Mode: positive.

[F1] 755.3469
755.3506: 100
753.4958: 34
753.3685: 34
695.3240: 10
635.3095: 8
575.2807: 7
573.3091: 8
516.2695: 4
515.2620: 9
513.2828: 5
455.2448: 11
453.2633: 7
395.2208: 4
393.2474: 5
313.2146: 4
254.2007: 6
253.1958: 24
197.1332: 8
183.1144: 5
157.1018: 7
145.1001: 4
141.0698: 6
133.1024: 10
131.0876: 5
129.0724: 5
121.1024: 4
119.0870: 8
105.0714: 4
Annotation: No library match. No formula scored well. Losses from the precursor: C2H4O2 to 695.3240, C6H12O6 to 575.2807. Low-mass fragments fit 157.1018 C12H13+, 141.0698 C11H9+. Retention time: 259 s.

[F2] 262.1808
262.1795: 100 "C16H24NO2+ (precursor)"
245.1875: 3
245.1672: 6
244.1695: 68 "C16H22NO+ loss of H2O"
230.1521: 7
229.1479: 61
224.2650: 4
215.1371: 5
214.1218: 15 "C14H16NO+ loss of C2H8O"
203.1174: 3
201.1121: 4
189.1313: 3
186.1208: 3
181.8587: 4
174.0902: 5
173.0880: 11
156.1508: 3
147.0862: 3
145.0631: 4
135.1214: 3
123.1178: 3 "C9H15+ loss of C7H9NO2"
119.0883: 6
Annotation: Likely formula C16H23NO2 ([M+H]+, ion C16H24NO2+). This scan alone may not settle the call. Confidence 0.75. Retention time: 259 s.
Possible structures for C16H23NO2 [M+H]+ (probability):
- CCC1C(=O)Nc2c1cc(C)cc2C(O)C(C)(C)C: 0.09
- Inundatine, CC1CC2CC(=O)C34CC(O)CN5CC3CC2C54C1: 0.04
- Acrifoline, CC1CC23C4=CCCN2CCCC3C(O)CC4C1=O: 0.04
- CC1CC2CC(=O)C3=CCCN4CCCC32C4(O)C1: 0.03
- not listed: 0.80

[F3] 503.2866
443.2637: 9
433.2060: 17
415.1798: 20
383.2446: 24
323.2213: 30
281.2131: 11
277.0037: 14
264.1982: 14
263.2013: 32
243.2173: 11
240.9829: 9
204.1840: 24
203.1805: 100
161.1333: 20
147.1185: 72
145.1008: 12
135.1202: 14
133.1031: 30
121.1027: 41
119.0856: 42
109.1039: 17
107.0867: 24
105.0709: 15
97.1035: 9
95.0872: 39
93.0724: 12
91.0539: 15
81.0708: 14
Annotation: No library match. No formula scored well. Losses from the precursor: C6H12O6 to 323.2213. Low-mass fragments fit 161.1333 C12H17+, 145.1008 C11H13+, 119.0856 C9H11+, 91.0539 C7H7+, 81.0708 C6H9+. Retention time: 260 s.

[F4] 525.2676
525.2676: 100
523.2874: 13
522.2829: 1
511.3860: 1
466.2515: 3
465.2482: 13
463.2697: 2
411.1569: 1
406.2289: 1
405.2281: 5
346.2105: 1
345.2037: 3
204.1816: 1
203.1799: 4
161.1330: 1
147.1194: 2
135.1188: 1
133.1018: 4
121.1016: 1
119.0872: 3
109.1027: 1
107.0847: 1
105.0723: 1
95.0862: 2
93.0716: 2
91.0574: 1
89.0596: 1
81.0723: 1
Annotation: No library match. No formula scored well. Losses from the precursor: C2H4O2 to 465.2482, C6H12O6 to 345.2037. Low-mass fragments fit 161.1330 C12H17+, 133.1018 C10H13+, 121.1016 C9H13+, 107.0847 C8H11+, 95.0862 C7H11+, 89.0596 C4H9O2+. Retention time: 260 s.

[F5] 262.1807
262.1798: 100 "C16H24NO2+ (precursor)"
251.9106: 5
245.1713: 6
244.1688: 100 "C16H22NO+ loss of H2O"
229.1454: 67 "C15H19NO+•"
222.1968: 11
188.1076: 11 "C12H14NO+ loss of C4H10O"
167.1724: 7
114.1050: 6
110.0556: 9
106.0667: 10
Annotation: Likely formula C16H23NO2 ([M+H]+, ion C16H24NO2+). Confidence 0.81. Retention time: 260 s.
Possible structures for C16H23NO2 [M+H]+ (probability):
- CCC1C(=O)Nc2c1cc(C)cc2C(O)C(C)(C)C: 0.12
- Inundatine, CC1CC2CC(=O)C34CC(O)CN5CC3CC2C54C1: 0.05
- Acrifoline, CC1CC23C4=CCCN2CCCC3C(O)CC4C1=O: 0.05
- CC1CC2CC(=O)C3=CCCN4CCCC32C4(O)C1: 0.03
- not listed: 0.75

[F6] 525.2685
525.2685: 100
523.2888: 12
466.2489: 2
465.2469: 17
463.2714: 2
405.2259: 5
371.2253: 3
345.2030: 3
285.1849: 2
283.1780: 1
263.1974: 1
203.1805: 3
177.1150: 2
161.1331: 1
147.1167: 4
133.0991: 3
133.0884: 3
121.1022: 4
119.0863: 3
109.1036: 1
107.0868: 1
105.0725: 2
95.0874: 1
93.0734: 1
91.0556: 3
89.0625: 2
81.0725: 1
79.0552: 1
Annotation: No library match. No formula scored well. Losses from the precursor: C2H4O2 to 465.2469, C6H12O6 to 345.2030. Low-mass fragments fit 161.1331 C12H17+, 147.1167 C11H15+, 119.0863 C9H11+, 79.0552 C6H7+. Retention time: 261 s.

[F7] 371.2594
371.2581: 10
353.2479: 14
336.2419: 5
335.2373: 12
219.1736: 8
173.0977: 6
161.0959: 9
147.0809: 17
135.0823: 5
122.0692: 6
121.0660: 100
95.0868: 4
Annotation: Ion formula C24H35O3+; adduct and structure open. Retention time: 264 s.

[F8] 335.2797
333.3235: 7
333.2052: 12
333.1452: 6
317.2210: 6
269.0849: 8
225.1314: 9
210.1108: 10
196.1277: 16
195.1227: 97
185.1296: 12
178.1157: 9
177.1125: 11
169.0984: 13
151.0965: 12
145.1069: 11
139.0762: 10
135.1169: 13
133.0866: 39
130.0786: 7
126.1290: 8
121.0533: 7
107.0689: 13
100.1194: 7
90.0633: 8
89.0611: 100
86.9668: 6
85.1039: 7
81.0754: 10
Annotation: Best ion formula, uncertain: C18H39O5+. This scan alone may not settle the call. Retention time: 266 s.

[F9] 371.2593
371.2574: 12 "C24H35O3+ (precursor)"
354.2524: 4
353.2481: 14 "C24H33O2+ loss of H2O"
336.2403: 4
335.2383: 16 "C24H31O+ loss of 2 H2O"
219.1749: 8 "C15H23O+ loss of C9H12O2"
201.1657: 5
173.0972: 6
161.0970: 10 "C11H13O+"
147.0810: 18 "C10H11O+"
135.0814: 7
122.0692: 6
121.0658: 100 "C8H9O+"
95.0862: 4 "C7H11+"
Annotation: Tentatively 3-Oxochola-1,4-dien-24-oic Acid, CC(CCC(=O)O)C1CCC2C3CCC4=CC(=O)C=CC4(C)C3CCC12C (C24H34O3, [M+H]+). Likely class: Steroids and steroid derivatives. Confidence 0.63. Retention time: 266 s.
Possible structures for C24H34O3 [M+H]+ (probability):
- 3-Oxochola-1,4-dien-24-oic Acid, CC(CCC(=O)O)C1CCC2C3CCC4=CC(=O)C=CC4(C)C3CCC12C: 0.63
- not listed: 0.37

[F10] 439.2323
439.2306: 100 "C21H36NaO8+ (precursor)"
437.2526: 11
424.3412: 1
423.3369: 4
380.2132: 4
379.2094: 23 "C19H32NaO6+ loss of C2H4O2"
377.2346: 2
320.1940: 1
319.1955: 3
299.2536: 1
283.1746: 2 "C12H27O7+ loss of C9H9NaO"
259.1660: 2 "C15H24NaO2+ loss of C6H12O6"
229.2155: 1 "C14H29O2+"
195.0085: 1
178.1676: 3
177.1648: 18 "C13H21+"
149.1357: 1
135.1192: 2
133.0873: 1
129.0636: 1
128.0881: 1
121.1028: 10
107.0852: 1 "C8H11+"
105.0704: 2 "C8H9+"
95.0860: 4 "C7H11+"
93.0716: 6
89.0608: 2
79.0552: 5 "C6H7+"
Annotation: Best ion formula, uncertain: C21H36NaO8+. This scan alone may not settle the call. Confidence 0.60. Retention time: 266 s.

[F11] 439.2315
439.2309: 100 "C21H36NaO8+ (precursor)"
437.2516: 10
423.3329: 3
380.2126: 3
379.2101: 28
377.2324: 3
357.2297: 1
320.1925: 1
319.1865: 5 "C17H28NaO4+ loss of C4H8O4"
259.1662: 1 "C15H24NaO2+ loss of C6H12O6"
195.1760: 1
178.1660: 2
177.1655: 12
149.1305: 2
135.1192: 2
133.0863: 2 "C6H13O3+"
121.1017: 6 "C9H13+"
107.0868: 5
95.0866: 2
93.0707: 3 "C7H9+"
89.0607: 3
81.0725: 1
Annotation: Likely formula C21H36O8 ([M+Na]+, ion C21H36NaO8+). This scan alone may not settle the call. Confidence 0.81. Retention time: 267 s.

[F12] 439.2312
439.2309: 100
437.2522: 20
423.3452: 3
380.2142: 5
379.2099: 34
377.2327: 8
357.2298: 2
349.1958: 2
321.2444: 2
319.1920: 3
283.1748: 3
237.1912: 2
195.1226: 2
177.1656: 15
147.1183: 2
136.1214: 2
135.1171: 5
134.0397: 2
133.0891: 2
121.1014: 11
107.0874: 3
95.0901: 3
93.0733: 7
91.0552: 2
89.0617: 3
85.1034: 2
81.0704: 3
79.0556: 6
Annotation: Best ion formula, uncertain: C21H36NaO8+. This scan alone may not settle the call. Retention time: 268 s.

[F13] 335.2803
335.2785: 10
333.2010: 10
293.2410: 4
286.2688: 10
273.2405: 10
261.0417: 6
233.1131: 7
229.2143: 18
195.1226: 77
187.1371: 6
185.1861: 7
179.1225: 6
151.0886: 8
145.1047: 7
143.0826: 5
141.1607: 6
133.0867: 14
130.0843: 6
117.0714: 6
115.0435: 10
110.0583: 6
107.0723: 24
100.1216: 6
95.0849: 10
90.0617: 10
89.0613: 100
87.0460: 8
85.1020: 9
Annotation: Best ion formula, uncertain: C18H39O5+. Some main peaks are unassigned, so the spectrum may be mixed. Retention time: 268 s.

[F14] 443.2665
204.1833: 14
203.1798: 100 "C15H23+"
175.1513: 4
147.1181: 20
145.1037: 4
137.1363: 4
133.1037: 8
121.1018: 11 "C9H13+"
119.0866: 7
108.0895: 4
105.0706: 8 "C8H9+"
95.0872: 6
91.0546: 9 "C7H7+"
81.0718: 6
Annotation: Best ion formula, uncertain: C23H39O8+. Likely class: Prenol lipids. This scan alone may not settle the call. Confidence 0.84. Retention time: 273 s.

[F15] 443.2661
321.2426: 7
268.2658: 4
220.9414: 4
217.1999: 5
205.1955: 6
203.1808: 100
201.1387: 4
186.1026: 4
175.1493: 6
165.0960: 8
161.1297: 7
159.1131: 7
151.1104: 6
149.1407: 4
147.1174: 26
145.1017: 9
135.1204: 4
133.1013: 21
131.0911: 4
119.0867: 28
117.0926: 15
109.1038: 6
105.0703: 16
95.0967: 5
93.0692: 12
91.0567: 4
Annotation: Best ion formula, uncertain: C23H39O8+. This scan alone may not settle the call. Retention time: 274 s.

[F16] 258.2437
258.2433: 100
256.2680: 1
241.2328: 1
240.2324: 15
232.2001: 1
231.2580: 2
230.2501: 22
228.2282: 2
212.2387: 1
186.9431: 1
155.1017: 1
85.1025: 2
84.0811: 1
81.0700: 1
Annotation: Ion formula C15H32NO2+; adduct and structure open. This scan alone may not settle the call. Retention time: 275 s.

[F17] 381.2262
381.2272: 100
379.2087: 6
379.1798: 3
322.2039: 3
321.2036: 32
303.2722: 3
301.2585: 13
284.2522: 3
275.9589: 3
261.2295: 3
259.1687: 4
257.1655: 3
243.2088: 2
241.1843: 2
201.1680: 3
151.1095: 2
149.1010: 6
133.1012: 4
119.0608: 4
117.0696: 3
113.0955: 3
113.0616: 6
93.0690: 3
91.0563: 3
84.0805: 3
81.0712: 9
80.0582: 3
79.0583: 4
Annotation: Ion formula C19H34NaO6+; adduct and structure open. This scan alone may not settle the call. Retention time: 277 s.

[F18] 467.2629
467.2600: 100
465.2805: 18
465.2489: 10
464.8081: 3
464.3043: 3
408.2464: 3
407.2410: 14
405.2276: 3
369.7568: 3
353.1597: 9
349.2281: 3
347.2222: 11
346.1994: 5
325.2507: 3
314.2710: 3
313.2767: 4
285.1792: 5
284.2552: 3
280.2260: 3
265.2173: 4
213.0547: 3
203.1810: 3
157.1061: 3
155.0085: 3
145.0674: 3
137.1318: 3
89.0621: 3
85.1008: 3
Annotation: Ion formula C23H40NaO8+; adduct and structure open. This scan alone may not settle the call. Retention time: 277 s.

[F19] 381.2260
381.2260: 100 "C19H34NaO6+ (precursor)"
379.2079: 1
322.2095: 2
321.2049: 19
319.1844: 2
302.2602: 3
301.2520: 5
261.2294: 2
261.1796: 2
255.1746: 2 "C18H23O+ loss of CH11NaO5"
245.2265: 1 "C18H29+ loss of CH5NaO6"
217.1925: 2
151.1525: 3
148.1230: 2
145.0997: 1
137.1308: 3
135.1199: 2
124.9465: 2
119.0876: 2
111.0794: 2 "C7H11O+"
109.1015: 3 "C8H13+"
107.0902: 2
105.0734: 2
95.0887: 3
95.0492: 2 "C6H7O+"
89.0590: 3 "C4H9O2+"
81.0716: 2
79.0571: 3
Annotation: Likely formula C19H34O6 ([M+Na]+, ion C19H34NaO6+). This scan alone may not settle the call. Confidence 0.92. Retention time: 278 s.

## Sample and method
Source: Homo sapiens
Instrument: maXis
Preparation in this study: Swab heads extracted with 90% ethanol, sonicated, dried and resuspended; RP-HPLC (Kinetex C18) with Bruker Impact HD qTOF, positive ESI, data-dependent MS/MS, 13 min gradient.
Material: feces (swab extract)
Method: RP C18 LC-MS/MS positive, maXis qTOF
Extract: 90% ethanol
Title: AMG 500 antibiotics 09222016
Repository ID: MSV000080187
